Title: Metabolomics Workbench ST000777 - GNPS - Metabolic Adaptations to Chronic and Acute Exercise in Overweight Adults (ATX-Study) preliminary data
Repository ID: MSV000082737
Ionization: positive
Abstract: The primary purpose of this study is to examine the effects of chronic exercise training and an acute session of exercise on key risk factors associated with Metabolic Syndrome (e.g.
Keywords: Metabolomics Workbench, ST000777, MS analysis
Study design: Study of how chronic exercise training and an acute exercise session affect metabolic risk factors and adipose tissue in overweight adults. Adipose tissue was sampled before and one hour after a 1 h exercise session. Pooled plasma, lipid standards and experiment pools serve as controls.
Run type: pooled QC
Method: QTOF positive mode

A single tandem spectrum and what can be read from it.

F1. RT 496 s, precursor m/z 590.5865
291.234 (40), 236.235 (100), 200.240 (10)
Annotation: Best ion formula, uncertain: C39H76NO2+.
